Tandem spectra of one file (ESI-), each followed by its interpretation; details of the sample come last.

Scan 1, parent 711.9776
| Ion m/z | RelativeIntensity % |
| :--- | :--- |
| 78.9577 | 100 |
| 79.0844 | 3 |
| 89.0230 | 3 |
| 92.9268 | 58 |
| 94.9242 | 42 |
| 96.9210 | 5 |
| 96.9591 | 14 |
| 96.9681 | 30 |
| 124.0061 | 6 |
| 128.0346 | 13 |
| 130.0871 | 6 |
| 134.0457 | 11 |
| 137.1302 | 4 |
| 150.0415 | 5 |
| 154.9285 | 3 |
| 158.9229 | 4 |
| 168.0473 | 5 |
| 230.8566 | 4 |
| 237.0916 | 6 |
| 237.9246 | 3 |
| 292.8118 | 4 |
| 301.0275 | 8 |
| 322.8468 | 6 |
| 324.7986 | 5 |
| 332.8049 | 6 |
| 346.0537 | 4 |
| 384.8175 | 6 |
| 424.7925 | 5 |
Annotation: No confident formula. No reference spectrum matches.

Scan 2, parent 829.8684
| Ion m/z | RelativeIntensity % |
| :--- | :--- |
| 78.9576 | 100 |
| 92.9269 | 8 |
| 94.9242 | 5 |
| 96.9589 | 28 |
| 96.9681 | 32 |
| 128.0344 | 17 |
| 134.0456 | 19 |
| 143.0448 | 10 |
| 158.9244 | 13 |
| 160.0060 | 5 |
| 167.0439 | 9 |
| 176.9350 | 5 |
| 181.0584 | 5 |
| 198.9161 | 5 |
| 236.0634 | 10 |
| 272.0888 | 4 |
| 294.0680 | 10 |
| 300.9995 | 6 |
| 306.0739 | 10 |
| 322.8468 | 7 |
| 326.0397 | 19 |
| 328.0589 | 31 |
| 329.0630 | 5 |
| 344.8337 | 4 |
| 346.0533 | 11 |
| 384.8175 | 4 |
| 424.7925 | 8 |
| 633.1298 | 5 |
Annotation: No confident formula. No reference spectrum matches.

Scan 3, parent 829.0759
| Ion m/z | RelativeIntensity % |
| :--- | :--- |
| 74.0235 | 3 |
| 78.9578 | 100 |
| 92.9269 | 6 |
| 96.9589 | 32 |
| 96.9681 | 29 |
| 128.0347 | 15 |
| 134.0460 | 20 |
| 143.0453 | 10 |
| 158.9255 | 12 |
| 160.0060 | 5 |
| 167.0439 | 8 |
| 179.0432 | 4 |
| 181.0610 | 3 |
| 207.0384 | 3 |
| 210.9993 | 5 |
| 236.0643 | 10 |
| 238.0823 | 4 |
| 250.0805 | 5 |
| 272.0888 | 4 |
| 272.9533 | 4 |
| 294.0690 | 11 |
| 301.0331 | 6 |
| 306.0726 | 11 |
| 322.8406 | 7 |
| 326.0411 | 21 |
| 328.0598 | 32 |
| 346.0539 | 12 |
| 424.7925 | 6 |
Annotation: No confident formula. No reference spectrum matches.

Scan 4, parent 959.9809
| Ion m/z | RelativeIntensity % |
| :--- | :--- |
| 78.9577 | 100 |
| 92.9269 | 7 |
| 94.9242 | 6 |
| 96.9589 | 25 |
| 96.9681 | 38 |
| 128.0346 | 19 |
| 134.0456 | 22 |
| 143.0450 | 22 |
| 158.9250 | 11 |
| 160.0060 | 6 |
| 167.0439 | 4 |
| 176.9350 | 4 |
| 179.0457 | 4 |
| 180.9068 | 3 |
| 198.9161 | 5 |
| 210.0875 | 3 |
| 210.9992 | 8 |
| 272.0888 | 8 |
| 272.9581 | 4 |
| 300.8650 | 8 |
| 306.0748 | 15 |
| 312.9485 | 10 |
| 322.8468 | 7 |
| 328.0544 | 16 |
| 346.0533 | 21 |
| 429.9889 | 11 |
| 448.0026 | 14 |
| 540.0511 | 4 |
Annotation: No confident formula. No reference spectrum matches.

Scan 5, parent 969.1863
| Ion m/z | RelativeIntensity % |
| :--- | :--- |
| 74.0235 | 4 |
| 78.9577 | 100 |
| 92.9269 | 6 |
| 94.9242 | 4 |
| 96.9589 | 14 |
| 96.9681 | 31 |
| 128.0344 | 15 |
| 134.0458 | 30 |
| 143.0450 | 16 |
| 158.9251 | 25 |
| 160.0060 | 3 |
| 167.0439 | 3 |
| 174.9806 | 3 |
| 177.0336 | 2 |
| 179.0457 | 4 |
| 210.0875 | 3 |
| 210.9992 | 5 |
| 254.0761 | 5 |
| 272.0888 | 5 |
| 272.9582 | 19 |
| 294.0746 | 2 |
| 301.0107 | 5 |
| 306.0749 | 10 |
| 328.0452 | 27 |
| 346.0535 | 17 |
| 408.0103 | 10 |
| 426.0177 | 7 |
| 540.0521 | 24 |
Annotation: No confident formula. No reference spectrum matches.

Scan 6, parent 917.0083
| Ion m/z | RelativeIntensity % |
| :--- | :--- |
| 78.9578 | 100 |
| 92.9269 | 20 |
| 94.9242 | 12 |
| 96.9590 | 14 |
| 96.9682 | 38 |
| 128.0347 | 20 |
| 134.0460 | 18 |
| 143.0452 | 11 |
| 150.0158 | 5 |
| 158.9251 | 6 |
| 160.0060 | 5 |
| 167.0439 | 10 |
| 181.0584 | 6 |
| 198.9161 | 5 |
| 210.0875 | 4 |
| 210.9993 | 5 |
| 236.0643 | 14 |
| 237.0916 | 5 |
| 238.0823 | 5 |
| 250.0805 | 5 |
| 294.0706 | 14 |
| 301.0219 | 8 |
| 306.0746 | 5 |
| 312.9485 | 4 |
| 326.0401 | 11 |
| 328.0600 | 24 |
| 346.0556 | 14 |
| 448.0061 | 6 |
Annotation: No confident formula. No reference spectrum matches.

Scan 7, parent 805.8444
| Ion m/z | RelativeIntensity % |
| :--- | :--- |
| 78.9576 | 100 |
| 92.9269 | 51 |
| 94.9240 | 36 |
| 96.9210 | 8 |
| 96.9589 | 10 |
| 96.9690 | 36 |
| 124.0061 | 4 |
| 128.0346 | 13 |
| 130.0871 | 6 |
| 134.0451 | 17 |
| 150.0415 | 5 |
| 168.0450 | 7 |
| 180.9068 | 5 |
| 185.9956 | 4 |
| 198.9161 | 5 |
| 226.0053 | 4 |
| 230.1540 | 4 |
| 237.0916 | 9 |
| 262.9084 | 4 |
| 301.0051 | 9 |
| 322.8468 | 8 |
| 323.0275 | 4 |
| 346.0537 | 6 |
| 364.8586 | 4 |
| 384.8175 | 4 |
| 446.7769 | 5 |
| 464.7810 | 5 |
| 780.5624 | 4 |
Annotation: No confident formula. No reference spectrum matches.

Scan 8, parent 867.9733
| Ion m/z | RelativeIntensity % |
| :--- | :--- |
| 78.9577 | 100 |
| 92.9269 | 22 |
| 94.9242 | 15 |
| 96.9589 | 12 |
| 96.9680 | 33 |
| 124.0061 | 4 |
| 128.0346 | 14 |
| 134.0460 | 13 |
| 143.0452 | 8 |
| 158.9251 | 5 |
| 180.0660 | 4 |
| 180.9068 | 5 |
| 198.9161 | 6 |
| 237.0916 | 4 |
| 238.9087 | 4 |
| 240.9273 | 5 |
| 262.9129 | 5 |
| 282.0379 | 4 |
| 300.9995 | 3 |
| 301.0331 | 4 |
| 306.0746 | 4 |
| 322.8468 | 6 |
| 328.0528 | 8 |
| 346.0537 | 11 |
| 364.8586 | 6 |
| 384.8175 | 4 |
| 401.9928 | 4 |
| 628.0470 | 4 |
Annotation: No confident formula. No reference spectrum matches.

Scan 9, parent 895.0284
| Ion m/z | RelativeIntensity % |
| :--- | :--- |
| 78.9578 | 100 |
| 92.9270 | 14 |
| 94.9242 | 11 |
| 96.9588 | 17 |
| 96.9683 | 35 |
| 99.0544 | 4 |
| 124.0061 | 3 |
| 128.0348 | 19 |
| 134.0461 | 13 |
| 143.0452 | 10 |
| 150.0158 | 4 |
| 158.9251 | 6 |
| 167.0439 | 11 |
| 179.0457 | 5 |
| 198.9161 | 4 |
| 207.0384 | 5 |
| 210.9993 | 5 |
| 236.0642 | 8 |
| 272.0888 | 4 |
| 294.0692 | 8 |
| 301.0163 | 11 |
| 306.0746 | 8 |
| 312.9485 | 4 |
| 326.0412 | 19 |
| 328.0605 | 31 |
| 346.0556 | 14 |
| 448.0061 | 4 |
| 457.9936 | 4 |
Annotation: No confident formula. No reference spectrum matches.

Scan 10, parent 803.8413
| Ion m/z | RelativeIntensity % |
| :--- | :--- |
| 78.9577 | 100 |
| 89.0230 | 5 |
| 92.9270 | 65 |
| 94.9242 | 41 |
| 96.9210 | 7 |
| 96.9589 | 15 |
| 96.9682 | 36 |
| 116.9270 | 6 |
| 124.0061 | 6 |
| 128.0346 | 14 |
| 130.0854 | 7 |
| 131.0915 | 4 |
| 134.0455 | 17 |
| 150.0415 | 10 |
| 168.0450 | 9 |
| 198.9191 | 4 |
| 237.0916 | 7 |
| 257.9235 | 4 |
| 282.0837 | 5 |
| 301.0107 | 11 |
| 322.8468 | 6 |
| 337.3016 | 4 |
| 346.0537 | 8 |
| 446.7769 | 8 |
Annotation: No confident formula. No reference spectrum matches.

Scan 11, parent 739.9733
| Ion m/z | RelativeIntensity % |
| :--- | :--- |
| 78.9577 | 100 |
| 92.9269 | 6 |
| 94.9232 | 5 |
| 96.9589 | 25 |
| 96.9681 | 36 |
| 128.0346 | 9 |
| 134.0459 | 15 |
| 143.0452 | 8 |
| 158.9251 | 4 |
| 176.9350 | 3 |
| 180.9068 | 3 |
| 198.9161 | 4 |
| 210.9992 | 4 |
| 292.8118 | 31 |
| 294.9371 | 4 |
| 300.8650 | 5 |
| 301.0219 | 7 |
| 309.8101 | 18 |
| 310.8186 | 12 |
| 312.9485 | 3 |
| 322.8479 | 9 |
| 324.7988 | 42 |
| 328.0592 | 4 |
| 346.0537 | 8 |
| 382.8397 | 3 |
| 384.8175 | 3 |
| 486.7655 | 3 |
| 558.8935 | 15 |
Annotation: No confident formula. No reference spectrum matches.

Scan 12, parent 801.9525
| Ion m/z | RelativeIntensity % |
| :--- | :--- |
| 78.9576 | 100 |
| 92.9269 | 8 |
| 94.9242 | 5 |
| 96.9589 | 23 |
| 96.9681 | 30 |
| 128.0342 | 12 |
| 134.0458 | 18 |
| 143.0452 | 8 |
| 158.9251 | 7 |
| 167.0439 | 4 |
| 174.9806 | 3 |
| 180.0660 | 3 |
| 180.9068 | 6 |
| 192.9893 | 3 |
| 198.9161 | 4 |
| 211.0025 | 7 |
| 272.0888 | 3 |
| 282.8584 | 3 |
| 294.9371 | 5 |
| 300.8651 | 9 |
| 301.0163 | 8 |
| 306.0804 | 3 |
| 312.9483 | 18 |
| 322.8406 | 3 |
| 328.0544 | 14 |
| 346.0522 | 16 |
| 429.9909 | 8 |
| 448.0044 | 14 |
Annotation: No confident formula. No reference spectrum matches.

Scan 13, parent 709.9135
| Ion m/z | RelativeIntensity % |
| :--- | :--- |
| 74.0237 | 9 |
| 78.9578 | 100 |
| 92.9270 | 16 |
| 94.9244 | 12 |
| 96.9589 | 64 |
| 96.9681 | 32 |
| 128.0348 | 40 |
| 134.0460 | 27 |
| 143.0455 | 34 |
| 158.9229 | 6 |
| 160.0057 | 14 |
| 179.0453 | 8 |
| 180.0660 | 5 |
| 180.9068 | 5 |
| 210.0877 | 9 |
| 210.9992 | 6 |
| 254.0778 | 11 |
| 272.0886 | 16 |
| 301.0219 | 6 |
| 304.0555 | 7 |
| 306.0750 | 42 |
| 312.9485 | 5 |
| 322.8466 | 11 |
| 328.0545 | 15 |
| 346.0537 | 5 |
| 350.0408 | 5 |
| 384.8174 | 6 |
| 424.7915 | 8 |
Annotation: No confident formula. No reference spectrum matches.

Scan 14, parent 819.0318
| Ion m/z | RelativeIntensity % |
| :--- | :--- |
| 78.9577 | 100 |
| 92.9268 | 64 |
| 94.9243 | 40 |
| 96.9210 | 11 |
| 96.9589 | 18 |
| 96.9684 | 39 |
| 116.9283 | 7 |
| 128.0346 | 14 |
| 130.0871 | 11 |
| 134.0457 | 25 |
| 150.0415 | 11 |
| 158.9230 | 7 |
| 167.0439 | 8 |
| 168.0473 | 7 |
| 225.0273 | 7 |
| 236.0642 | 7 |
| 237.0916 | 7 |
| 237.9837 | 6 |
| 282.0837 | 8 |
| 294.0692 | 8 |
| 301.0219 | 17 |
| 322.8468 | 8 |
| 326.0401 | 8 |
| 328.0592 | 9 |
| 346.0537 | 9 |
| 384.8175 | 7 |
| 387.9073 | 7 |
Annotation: No confident formula. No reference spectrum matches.

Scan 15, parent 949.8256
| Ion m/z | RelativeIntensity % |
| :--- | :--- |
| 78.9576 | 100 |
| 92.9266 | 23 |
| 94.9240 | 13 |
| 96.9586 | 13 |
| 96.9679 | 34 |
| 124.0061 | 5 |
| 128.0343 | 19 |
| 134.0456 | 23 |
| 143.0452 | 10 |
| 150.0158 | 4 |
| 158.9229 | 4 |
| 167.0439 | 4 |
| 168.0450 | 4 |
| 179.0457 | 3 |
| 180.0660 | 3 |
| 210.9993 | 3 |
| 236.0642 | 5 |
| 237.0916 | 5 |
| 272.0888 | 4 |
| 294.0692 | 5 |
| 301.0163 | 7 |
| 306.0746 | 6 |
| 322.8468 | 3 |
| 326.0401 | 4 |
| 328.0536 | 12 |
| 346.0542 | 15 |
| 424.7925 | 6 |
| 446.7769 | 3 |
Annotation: No confident formula. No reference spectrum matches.

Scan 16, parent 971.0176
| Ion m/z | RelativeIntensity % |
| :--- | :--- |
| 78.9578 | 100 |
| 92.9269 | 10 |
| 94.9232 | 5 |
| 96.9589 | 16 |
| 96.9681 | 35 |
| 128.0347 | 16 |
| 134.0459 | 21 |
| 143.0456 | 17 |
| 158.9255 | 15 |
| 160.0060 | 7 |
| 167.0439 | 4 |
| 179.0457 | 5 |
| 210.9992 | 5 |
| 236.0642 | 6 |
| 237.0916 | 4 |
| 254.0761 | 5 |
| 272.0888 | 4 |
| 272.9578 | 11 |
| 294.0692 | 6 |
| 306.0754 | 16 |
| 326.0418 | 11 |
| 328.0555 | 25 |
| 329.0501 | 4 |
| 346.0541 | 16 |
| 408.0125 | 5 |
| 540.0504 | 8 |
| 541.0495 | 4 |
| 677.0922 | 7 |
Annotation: No confident formula. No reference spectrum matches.

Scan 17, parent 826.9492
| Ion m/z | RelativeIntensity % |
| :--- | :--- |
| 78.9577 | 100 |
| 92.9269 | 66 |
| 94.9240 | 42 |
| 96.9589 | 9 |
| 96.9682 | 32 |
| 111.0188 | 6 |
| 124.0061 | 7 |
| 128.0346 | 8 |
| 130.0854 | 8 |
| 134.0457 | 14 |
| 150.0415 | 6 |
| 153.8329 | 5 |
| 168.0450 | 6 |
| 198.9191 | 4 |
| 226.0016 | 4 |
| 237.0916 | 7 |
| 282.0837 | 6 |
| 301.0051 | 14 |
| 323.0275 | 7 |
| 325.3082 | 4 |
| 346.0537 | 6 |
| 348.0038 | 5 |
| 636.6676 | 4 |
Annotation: No confident formula. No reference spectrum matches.

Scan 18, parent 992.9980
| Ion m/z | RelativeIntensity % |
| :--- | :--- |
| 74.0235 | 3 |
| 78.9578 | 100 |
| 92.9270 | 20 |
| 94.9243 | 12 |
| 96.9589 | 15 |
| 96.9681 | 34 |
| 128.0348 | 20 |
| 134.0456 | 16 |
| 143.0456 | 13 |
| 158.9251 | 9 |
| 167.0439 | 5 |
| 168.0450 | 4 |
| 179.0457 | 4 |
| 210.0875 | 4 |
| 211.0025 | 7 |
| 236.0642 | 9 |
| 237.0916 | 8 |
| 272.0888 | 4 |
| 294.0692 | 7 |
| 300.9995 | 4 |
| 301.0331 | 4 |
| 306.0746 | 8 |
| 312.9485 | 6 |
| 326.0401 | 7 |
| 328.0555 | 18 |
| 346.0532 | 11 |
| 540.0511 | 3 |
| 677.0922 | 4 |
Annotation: No confident formula. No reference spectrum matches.

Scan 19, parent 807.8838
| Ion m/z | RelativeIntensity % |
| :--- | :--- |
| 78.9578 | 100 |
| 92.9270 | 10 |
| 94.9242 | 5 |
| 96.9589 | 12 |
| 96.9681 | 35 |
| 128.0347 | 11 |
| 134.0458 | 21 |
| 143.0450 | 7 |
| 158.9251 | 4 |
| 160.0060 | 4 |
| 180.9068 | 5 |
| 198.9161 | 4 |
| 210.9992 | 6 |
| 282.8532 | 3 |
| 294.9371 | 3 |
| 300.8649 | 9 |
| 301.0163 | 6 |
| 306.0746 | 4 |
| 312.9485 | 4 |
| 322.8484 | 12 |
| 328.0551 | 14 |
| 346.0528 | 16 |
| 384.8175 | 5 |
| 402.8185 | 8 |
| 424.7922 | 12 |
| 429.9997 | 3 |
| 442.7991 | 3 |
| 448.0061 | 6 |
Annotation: No confident formula. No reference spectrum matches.

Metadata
Species named by the depositors: Rattus norvegicus
Acquired on: Thermo Q Exactive HF-X Orbitrap
Sample metadata: method: negative ion mode, reversed phase HSS T3; material: Rat H9C2 cell line; chromatography: Reversed phase; ACQUITY UPLC HSS T3 (100 x 2.1mm,1.8um)
Project: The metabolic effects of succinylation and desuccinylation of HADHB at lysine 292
